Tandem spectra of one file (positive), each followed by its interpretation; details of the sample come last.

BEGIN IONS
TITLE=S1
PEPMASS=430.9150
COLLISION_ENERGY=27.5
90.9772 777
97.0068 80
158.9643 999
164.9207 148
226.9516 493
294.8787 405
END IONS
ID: Likely salt cluster ion: C6H6O12Na7+. RT = 1983 s

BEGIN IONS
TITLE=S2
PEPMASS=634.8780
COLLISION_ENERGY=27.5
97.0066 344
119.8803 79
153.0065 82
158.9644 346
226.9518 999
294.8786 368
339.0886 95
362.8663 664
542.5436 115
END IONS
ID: Likely inorganic or metal-containing ion. RT = 1985 s

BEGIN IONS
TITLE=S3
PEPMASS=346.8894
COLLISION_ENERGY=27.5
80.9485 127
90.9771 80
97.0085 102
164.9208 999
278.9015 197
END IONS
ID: Likely inorganic or metal-containing ion. RT = 1983 s

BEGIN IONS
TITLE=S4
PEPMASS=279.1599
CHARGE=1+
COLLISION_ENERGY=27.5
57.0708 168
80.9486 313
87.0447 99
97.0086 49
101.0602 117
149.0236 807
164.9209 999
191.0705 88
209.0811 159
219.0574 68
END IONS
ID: Ion formula C16H23O4+; adduct and structure open. This scan alone may not settle the call. The spectrum may be mixed. RT = 1992 s

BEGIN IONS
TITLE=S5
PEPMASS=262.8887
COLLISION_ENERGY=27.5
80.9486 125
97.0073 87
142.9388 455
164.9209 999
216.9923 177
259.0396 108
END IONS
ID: Likely inorganic or metal-containing ion. RT = 1985 s

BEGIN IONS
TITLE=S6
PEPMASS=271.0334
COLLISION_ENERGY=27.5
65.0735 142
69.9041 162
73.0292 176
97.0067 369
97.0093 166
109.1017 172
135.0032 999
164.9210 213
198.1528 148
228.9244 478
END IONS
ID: Fragments with one fitting formula: 73.0292 C3H5O2+. No formula scored well. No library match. The spectrum may be mixed. RT = 1987 s

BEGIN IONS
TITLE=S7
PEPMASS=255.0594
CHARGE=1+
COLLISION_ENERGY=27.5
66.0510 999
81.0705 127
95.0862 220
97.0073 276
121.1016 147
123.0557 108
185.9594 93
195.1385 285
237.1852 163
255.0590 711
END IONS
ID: Fragments with one fitting formula: 123.0557 C6H7N2O+. No formula scored well. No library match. RT = 1989 s

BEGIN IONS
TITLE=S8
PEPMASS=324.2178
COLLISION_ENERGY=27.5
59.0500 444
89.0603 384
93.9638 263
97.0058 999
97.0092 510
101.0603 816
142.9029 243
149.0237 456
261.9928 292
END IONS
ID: Ion formula C18H30NO4+; adduct and structure open. This scan alone may not settle the call. Much of the strong signal is not assigned to this ion. RT = 1985 s

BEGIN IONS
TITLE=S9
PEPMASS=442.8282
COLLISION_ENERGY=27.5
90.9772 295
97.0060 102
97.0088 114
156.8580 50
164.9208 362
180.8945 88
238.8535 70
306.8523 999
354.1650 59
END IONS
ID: Likely inorganic or metal-containing ion. RT = 1993 s

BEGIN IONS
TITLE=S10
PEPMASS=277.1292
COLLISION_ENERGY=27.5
97.0078 191
100.9793 55
130.0872 66
133.0499 89 C5H9O4+ loss of C7H12O3
157.0499 999 C7H9O4+ loss of C5H12O3
164.9208 71
174.1129 173
267.0480 64
END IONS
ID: Likely Triethyl citrate, CCOC(=O)CC(O)(CC(=O)OCC)C(=O)OCC (C12H20O7, [M+H]+). This scan alone may not settle the call. The spectrum may be mixed. RT = 1991 s.
Structure candidates for C12H20O7 [M+H]+, most likely first: Triethyl citrate, CCOC(=O)CC(O)(CC(=O)OCC)C(=O)OCC (0.88); not listed (0.12)

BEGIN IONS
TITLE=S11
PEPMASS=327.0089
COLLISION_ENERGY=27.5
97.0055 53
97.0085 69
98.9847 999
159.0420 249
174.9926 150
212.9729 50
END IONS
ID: Best ion formula, uncertain: C9H19Cl3O4P+. RT = 1987 s

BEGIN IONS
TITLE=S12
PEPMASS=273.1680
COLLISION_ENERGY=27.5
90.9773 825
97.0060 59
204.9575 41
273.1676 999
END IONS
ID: Ion formula C12H26NaO5+; adduct and structure open. This ion alone may not settle the call. The spectrum may be mixed. RT = 1984 s

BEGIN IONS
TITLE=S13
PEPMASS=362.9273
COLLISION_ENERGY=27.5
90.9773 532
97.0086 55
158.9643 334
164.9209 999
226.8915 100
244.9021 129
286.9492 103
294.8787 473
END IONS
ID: Likely inorganic or metal-containing ion. The spectrum may be mixed. RT = 1992 s

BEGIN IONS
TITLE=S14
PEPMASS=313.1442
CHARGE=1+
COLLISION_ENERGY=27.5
91.0549 999 C7H7+
97.0071 134
149.0236 337 C8H5O3+ loss of C11H16O
164.9209 424
167.7993 41
191.0715 44 C11H11O3+ loss of C8H10O
215.0833 72
END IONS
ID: [M+H]+ of C19H20O4; probably Benzyl butyl phthalate, CCCCOC(=O)c1ccccc1C(=O)OCc1ccccc1 or a near isomer. Class: Benzene and substituted derivatives. This scan alone may not settle the call. RT = 1987 s.
Structure candidates for C19H20O4 [M+H]+, most likely first: Benzyl butyl phthalate, CCCCOC(=O)c1ccccc1C(=O)OCc1ccccc1 (0.77); not listed (0.23)

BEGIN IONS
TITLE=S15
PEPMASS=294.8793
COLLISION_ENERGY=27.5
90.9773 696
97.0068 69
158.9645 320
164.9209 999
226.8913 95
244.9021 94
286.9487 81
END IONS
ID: Likely inorganic or metal-containing ion. The spectrum may be mixed. RT = 1987 s

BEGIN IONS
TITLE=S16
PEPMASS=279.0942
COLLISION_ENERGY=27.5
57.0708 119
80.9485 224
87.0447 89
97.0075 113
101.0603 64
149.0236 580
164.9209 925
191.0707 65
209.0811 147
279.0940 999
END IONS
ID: Best ion formula, uncertain: C18H16OP+. Much of the strong signal is not assigned to this ion. The spectrum may be mixed. RT = 1989 s

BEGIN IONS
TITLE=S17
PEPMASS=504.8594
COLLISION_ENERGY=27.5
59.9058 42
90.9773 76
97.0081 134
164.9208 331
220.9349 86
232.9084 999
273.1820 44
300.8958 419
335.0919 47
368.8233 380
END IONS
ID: Likely inorganic or metal-containing ion. RT = 1984 s

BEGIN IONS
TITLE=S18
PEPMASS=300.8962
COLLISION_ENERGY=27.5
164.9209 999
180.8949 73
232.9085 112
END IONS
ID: Likely inorganic or metal-containing ion. RT = 1994 s

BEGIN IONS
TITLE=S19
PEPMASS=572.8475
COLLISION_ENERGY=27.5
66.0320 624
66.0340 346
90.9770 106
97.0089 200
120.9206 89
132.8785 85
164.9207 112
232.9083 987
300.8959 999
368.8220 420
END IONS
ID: Likely inorganic or metal-containing ion. RT = 1985 s

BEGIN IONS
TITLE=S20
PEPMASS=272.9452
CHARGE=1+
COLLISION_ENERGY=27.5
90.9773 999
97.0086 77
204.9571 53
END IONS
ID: Likely inorganic or metal-containing ion. This scan alone may not settle the call. The spectrum may be mixed. RT = 1992 s

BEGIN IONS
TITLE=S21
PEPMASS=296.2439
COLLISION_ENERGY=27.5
59.0500 710 C3H7O+
87.0447 734 C4H7O2+
90.9774 588
97.0079 820
101.0602 999 C5H9O2+ loss of C9H25NO3
101.0968 204 C6H13O+ loss of C8H21NO4
117.0915 470 C6H13O2+ loss of C8H21NO3
164.9211 358
218.8251 163
251.1861 200 C12H27O5+ loss of C2H7N
END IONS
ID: Best ion formula, uncertain: C14H34NO5+. This spectrum alone may not be enough to confirm it. The spectrum may be mixed. RT = 1988 s.
Structure candidates for C14H30O5 [M+NH4]+, most likely first: 1-[2-[2-[2-(2-ethoxyethoxy)ethoxy]ethoxy]ethoxy]butane, CCCCOCCOCCOCCOCCOCC (0.35); not listed (0.65)

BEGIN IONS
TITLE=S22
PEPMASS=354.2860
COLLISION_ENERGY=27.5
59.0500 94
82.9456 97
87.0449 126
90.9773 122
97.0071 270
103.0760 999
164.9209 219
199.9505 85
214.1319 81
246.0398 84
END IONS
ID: Fragments with one fitting formula: 103.0760 C5H11O2+, 87.0449 C4H7O2+. No formula scored well. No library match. RT = 1988 s

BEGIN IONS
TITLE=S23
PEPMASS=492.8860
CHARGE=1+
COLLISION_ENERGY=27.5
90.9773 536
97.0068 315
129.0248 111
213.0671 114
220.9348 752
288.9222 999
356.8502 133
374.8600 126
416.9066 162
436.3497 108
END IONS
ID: Likely inorganic or metal-containing ion. RT = 1990 s

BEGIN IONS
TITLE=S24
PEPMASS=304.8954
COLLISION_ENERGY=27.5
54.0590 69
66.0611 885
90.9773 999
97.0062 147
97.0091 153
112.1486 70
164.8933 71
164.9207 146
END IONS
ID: Likely inorganic or metal-containing ion. This scan alone may not settle the call. RT = 1988 s

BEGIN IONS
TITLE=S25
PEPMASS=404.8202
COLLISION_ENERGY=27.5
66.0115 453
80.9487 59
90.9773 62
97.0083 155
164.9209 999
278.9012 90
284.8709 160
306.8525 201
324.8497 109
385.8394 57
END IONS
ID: Likely inorganic or metal-containing ion. RT = 1990 s

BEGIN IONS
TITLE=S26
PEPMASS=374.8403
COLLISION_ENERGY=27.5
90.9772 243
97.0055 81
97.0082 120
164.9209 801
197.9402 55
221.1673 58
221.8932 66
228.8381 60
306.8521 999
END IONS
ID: Likely inorganic or metal-containing ion. RT = 1992 s

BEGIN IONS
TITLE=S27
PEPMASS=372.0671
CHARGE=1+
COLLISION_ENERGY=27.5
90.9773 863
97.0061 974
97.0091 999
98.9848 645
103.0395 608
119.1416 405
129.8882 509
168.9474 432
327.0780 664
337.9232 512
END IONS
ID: Likely inorganic or metal-containing ion. This scan alone may not settle the call. RT = 1989 s

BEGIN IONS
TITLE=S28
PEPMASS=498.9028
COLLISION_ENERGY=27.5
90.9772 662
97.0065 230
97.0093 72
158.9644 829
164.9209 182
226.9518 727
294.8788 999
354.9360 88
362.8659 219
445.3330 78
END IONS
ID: Likely inorganic or metal-containing ion. RT = 1986 s

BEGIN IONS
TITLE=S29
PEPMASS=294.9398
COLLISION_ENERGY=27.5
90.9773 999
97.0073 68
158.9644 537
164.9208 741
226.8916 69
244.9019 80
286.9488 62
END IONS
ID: Likely inorganic or metal-containing ion. RT = 1984 s

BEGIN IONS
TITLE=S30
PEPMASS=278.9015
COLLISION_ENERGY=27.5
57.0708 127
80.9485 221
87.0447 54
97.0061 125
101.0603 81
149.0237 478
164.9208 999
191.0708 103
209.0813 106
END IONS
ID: No formula scored well. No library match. The spectrum may be mixed. RT = 1985 s

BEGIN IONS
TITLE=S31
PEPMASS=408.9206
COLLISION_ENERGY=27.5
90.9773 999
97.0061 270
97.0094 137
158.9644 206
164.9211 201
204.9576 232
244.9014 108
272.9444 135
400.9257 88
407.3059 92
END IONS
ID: Likely inorganic or metal-containing ion. RT = 1993 s

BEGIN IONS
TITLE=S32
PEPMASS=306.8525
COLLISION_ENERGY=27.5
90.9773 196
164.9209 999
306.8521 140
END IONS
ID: Likely inorganic or metal-containing ion. RT = 1992 s

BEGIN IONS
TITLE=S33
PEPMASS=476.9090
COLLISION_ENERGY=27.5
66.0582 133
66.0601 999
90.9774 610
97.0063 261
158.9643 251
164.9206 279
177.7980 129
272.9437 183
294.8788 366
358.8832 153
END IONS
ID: Likely inorganic or metal-containing ion. This scan alone may not settle the call. RT = 1991 s

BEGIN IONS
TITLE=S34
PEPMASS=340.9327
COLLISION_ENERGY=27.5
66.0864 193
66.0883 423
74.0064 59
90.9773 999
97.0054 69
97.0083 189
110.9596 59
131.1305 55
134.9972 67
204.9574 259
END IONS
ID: Likely inorganic or metal-containing ion. RT = 1993 s

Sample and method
Organism or sample type: Homo sapiens
Instrument: Thermo Q Exactive Orbitrap
Preparation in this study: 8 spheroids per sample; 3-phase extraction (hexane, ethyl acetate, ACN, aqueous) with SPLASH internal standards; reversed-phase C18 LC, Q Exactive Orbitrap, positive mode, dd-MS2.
Strain: TERT-hWA
Treatment: adipogenic differentiation cocktail
Method: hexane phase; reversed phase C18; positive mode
Time: day 19
Extract: hexane phase
Material: Adipocyte spheroids
Study: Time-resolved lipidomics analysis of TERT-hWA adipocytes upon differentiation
